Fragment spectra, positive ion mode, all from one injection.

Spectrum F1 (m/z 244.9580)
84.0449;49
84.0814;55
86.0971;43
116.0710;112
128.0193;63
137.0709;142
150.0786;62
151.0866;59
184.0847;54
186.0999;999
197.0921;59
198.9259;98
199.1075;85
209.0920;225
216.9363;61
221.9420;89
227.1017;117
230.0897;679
Unknown. RT = 37 s

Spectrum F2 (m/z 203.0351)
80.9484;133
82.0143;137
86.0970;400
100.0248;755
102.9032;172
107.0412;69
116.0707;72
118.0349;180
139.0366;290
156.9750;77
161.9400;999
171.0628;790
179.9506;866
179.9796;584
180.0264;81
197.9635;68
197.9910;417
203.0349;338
No annotation. RT = 39 s

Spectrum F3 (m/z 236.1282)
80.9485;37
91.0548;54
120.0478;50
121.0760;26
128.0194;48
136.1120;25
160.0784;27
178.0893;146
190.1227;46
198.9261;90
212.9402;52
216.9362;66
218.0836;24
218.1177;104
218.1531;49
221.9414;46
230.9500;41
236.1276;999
Best ion formula, uncertain: C13H18NO3+. RT = 40 s

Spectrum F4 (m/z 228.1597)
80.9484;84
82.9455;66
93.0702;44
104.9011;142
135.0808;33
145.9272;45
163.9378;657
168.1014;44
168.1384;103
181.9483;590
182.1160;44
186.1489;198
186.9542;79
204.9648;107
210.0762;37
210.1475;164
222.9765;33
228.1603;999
Precursor loses C2H2O to 186.1489, C2H4O2 to 168.1384. Low-mass fragments fit 168.1384 C10H18NO+, 93.0702 C7H9+. RT = 40 s

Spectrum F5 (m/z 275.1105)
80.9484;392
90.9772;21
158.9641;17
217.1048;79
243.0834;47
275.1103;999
Likely inorganic or metal-containing ion. Estimated probability 0.80. RT = 42 s

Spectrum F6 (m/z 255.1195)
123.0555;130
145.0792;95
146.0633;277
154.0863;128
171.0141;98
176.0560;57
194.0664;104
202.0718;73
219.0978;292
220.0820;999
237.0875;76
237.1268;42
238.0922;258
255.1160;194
Precursor loses H2O + NH3 to 220.0820, 2 H2O to 219.0978. Ranked ion formulas (unconfirmed): C9H23N2O2S2+ 0.35. RT = 51 s

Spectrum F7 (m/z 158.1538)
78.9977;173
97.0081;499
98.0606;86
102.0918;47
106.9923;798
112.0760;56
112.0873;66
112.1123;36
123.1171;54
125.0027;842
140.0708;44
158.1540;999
Best ion formula, uncertain: C9H20NO+. A better scan would help confirm this. Some main peaks are unassigned, so the spectrum may be mixed. RT = 52 s

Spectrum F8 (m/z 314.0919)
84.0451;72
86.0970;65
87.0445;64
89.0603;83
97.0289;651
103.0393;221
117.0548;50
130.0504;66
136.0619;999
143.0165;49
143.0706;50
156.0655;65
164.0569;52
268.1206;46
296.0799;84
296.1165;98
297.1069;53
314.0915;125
Tentatively 5'-Deoxy-5'-(methylsulfinyl)adenosine, C[S+]([O-])CC1OC(n2cnc3c(N)ncnc32)C(O)C1O or a related isomer (C11H15N5O4S, [M+H]+). Estimated probability 0.58. RT = 53 s.
Ranked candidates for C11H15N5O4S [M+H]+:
  18% 5'-Deoxy-5'-(methylsulfinyl)adenosine, C[S+]([O-])CC1OC(n2cnc3c(N)ncnc32)C(O)C1O
  5% Nc1ncnc2c1ncn2C1OC(COCS)C(O)C1O
  77% none of these
Peak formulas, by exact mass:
  84.0451 C4H6NO+
  86.0970 C5H12N+
  87.0445 C4H7O2+
  89.0603 C4H9O2+
  97.0289 C5H5O2+
  103.0393 C4H7O3+
  117.0548 C5H9O3+ loss of C6H7N5OS
  130.0504 C5H8NO3+ loss of C6H8N4OS
  136.0619 C5H6N5+ loss of C6H10O4S
  143.0165 C6H7O2S+ loss of C5H9N5O2
  143.0706 C7H11O3+ loss of C4H5N5OS
  156.0655 C7H10NO3+ loss of C4H6N4OS
  164.0569 C6H6N5O+ loss of C5H10O3S
  314.0915 precursor

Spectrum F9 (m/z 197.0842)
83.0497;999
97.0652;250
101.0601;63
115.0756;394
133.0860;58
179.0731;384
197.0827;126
Precursor loses H2O to 179.0731. Ranked ion formulas (unconfirmed): C7H17O4S+ 0.75. Top candidate: [M+H]+ of C7H16O4S. Under C7H17O4S+: fragments: 179.0731 C7H15O3S+, 133.0860 C6H13O3+, 115.0756 C6H11O2+, 101.0601 C5H9O2+, 97.0652 C6H9O+, 83.0497 C5H7O+. RT = 54 s

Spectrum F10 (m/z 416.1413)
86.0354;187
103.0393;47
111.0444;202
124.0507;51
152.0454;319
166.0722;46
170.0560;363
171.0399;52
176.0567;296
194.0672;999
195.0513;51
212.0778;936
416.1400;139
Low-mass fragments fit 171.0399 C6H7N2O4+, 170.0560 C6H8N3O3+, 152.0454 C6H6N3O2+, 124.0507 C5H6N3O+, 111.0444 C6H7O2+. Ranked ion formulas (unconfirmed): C15H22N5O9+ 0.19. RT = 54 s

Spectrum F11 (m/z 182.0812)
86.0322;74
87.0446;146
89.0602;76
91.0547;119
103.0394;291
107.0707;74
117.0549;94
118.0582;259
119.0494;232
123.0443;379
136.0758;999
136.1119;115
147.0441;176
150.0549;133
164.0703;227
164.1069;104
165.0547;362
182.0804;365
Likely Tyrosine, NC(Cc1ccc(O)cc1)C(=O)O (C9H11NO3, [M+H]+). Estimated probability 0.77. RT = 56 s.
Ranked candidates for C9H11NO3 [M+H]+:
  77% Tyrosine, NC(Cc1ccc(O)cc1)C(=O)O
  23% none of these
Peak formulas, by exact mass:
  87.0446 C4H7O2+ loss of C5H5NO
  89.0602 C4H9O2+ loss of C5H3NO
  91.0547 C7H7+ benzyl/tropylium
  103.0394 C4H7O3+ loss of C5H5N
  117.0549 C5H9O3+ loss of C4H3N
  119.0494 C8H7O+ loss of CH5NO2
  123.0443 C7H7O2+ loss of C2H5NO
  136.0758 C8H10NO+ tyrosine immonium
  147.0441 C9H7O2+ loss of H2O + NH3
  150.0549 C8H8NO2+ loss of CH4O
  164.0703 C9H10NO2+ loss of H2O
  165.0547 C9H9O3+ loss of NH3
  182.0804 precursor

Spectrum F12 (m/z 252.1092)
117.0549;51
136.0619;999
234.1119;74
[M+H]+ of C10H13N5O3; best candidate, uncertain: Deoxyadenosine, Nc1ncnc2c1ncn2C1CC(O)C(CO)O1. Estimated probability 0.55. RT = 56 s.
Ranked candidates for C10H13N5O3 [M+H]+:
  55% Deoxyadenosine, Nc1ncnc2c1ncn2C1CC(O)C(CO)O1
  5% 5'-deoxyadenosine, CC1OC(n2cnc3c(N)ncnc32)C(O)C1O
  40% none of these
Peak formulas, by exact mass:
  117.0549 C5H9O3+ loss of C5H5N5
  136.0619 C5H6N5+ loss of C5H8O3

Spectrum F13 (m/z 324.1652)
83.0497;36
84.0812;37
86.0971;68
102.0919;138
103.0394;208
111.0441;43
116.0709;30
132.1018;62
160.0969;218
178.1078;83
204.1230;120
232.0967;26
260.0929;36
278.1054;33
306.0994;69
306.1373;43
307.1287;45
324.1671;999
Best ion formula, uncertain: C13H26NO8+. Estimated probability 0.52. RT = 58 s.
Peak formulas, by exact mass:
  83.0497 C5H7O+
  84.0812 C5H10N+
  86.0971 C5H12N+
  102.0919 C5H12NO+
  103.0394 C4H7O3+
  111.0441 C6H7O2+
  116.0709 C5H10NO2+
  132.1018 C6H14NO2+ loss of C7H12O6
  160.0969 C7H14NO3+ loss of C6H12O5
  178.1078 C7H16NO4+ loss of C6H10O4
  204.1230 C9H18NO4+ loss of C4H8O4
  324.1671 precursor

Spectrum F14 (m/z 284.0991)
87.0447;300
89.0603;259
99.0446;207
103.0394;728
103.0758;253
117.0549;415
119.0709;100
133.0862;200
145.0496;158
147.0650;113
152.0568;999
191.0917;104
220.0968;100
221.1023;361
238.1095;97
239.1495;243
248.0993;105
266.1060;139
Precursor loses C5H8O4 to 152.0568. Low-mass fragments fit 145.0496 C6H9O4+, 133.0862 C6H13O3+, 119.0709 C5H11O3+, 117.0549 C5H9O3+, 103.0758 C5H11O2+, 103.0394 C4H7O3+, 89.0603 C4H9O2+, 87.0447 C4H7O2+. Possible markers: 133.0862 (polyethylene glycol unit), 89.0603 (polyethylene glycol unit). RT = 58 s

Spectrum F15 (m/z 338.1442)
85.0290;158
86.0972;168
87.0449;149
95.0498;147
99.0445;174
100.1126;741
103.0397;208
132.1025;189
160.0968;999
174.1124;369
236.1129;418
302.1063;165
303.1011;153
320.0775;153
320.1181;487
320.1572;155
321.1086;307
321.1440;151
Low-mass fragments fit 174.1124 C8H16NO3+, 160.0968 C7H14NO3+, 132.1025 C6H14NO2+, 100.1126 C6H14N+, 99.0445 C5H7O2+, 95.0498 C6H7O+, 85.0290 C4H5O2+. RT = 59 s

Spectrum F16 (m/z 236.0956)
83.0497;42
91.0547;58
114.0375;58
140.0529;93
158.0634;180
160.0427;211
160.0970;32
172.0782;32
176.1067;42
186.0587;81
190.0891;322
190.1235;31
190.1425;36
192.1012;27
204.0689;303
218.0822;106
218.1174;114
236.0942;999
Precursor loses CH4O to 204.0689. Low-mass fragments fit 160.0970 C7H14NO3+, 91.0547 C7H7+, 83.0497 C5H7O+. Possible markers: 91.0547 (benzyl or tropylium). RT = 59 s

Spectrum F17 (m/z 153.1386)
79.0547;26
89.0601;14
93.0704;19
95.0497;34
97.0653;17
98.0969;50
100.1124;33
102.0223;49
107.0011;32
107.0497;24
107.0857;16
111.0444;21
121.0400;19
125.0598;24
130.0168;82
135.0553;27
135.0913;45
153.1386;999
Composition C9H17N2+; not identified further. Possibly formed in the source. RT = 63 s

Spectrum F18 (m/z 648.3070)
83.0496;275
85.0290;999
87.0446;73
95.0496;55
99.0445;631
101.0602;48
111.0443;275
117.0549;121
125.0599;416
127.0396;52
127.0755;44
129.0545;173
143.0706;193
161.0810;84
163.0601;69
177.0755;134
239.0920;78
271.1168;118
C26H50NO17+; most likely C26H46O17 as [M+NH4]+. No structure assigned. Estimated probability 0.83. RT = 63 s.
Ranked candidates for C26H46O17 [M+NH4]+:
  6% COC1C(C)OC(OC2C(C)OC(OC3C(O)C(C)OC(OC4C(O)OC(C)C(O)C4O)C3O)C(OC)C2O)C(O)C1O
  6% COC1C(OC2C(O)C(C)OC(OC3C(O)C(C)OC(OC4C(O)OC(C)C(O)C4O)C3O)C2OC)OC(C)C(O)C1O
  6% COC1C(OC2C(C)OC(OC3C(O)C(C)OC(OC4C(O)OC(C)C(O)C4O)C3O)C(OC)C2O)OC(C)C(O)C1O
  82% none of these
Peak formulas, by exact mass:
  83.0496 C5H7O+
  85.0290 C4H5O2+
  87.0446 C4H7O2+
  95.0496 C6H7O+
  99.0445 C5H7O2+
  101.0602 C5H9O2+
  111.0443 C6H7O2+
  117.0549 C5H9O3+
  125.0599 C7H9O2+
  127.0396 C6H7O3+
  127.0755 C7H11O2+
  129.0545 C6H9O3+
  143.0706 C7H11O3+
  161.0810 C7H13O4+
  163.0601 C6H11O5+
  177.0755 C7H13O5+
  239.0920 C12H15O5+

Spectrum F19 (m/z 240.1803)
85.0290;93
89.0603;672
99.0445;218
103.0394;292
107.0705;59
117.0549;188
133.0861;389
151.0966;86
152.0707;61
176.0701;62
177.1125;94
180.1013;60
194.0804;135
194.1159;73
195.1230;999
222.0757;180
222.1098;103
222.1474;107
C10H26NO5+; most likely C10H22O5 as [M+NH4]+. No structure assigned. Estimated probability 0.89. RT = 67 s.
Ranked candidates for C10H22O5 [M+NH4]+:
  43% 3,6,9,12-Tetraoxatetradecan-1-ol, CCOCCOCCOCCOCCO
  57% none of these
Peak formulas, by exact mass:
  85.0290 C4H5O2+ loss of C6H21NO3
  89.0603 C4H9O2+ loss of C6H17NO3
  99.0445 C5H7O2+ loss of C5H19NO3
  103.0394 C4H7O3+ loss of C6H19NO2
  107.0705 C4H11O3+ loss of C6H15NO2
  117.0549 C5H9O3+ loss of C5H17NO2
  151.0966 C6H15O4+ loss of C4H11NO
  177.1125 C8H17O4+ loss of C2H9NO
  195.1230 C8H19O5+ loss of C2H7N

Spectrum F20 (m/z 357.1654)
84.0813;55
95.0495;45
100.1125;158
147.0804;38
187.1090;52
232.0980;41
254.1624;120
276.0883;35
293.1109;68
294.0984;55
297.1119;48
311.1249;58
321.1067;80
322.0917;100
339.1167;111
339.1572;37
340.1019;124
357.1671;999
Precursor loses C2H6O to 311.1249. Low-mass fragments fit 100.1125 C6H14N+, 95.0495 C6H7O+, 84.0813 C5H10N+. Possible markers: 84.0813 (lysine or pipecolate immonium). RT = 69 s

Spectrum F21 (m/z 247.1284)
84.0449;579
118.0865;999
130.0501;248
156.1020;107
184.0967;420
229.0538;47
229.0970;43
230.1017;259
Likely gamma-glutamylvaline, CC(C)C(NC(=O)CCC(N)C(=O)O)C(=O)O (C10H18N2O5, [M+H]+). Estimated probability 0.70. RT = 69 s.
Ranked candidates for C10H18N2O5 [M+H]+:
  70% gamma-glutamylvaline, CC(C)C(NC(=O)CCC(N)C(=O)O)C(=O)O
  8% 2-amino-5-[[(1S)-1-carboxybutyl]amino]-5-oxopentanoic acid, CCCC(NC(=O)CCC(N)C(=O)O)C(=O)O
  22% none of these
Peak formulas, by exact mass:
  84.0449 C4H6NO+ loss of C6H13NO4
  118.0865 C5H12NO2+ loss of C5H7NO3
  130.0501 C5H8NO3+ loss of C5H11NO2
  156.1020 C8H14NO2+ loss of C2H5NO3
  184.0967 C9H14NO3+ loss of CH5NO2
  230.1017 C10H16NO5+ loss of NH3

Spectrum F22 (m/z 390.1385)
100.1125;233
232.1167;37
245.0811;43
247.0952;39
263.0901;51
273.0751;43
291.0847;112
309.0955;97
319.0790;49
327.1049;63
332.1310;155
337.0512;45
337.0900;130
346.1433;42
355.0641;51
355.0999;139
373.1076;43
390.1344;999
Low-mass fragments fit 100.1125 C6H14N+. RT = 72 s

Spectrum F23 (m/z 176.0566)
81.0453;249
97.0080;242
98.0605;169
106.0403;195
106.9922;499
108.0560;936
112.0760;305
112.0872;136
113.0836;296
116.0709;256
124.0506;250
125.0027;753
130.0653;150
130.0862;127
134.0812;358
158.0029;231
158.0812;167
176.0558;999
Best ion formula, uncertain: C7H6N5O+. RT = 72 s

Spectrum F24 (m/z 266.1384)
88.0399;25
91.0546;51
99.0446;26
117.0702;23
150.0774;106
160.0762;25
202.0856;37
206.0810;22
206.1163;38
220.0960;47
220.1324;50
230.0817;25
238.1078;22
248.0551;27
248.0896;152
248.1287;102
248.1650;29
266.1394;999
Composition C14H20NO4+; not identified further. Estimated probability 0.99. RT = 78 s.
Peak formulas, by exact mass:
  88.0399 C3H6NO2+ loss of C11H14O2
  91.0546 C7H7+ loss of C7H13NO4
  99.0446 C5H7O2+ loss of C9H13NO2
  117.0702 C9H9+ loss of C5H11NO4
  160.0762 C10H10NO+ loss of C4H10O3
  202.0856 C12H12NO2+ loss of C2H8O2
  206.0810 C11H12NO3+ loss of C3H8O
  238.1078 C12H16NO4+ loss of C2H4
  248.1287 C14H18NO3+ loss of H2O
  266.1394 precursor

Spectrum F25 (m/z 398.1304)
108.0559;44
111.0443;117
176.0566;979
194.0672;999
Low-mass fragments fit 111.0443 C6H7O2+. RT = 79 s

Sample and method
Source given for the study: environmental samples
Acquired on: Q Exactive
Study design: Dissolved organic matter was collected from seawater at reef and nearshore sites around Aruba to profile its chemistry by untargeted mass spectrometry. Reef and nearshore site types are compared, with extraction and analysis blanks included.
Run details: depth (m): 11; material: seawater dissolved organic matter; extract: solid phase extraction (PPL), methanol elution; setting: nearshore; method: C18 reverse phase, Q Exactive
Data set: DOM samples from Aruba 2019
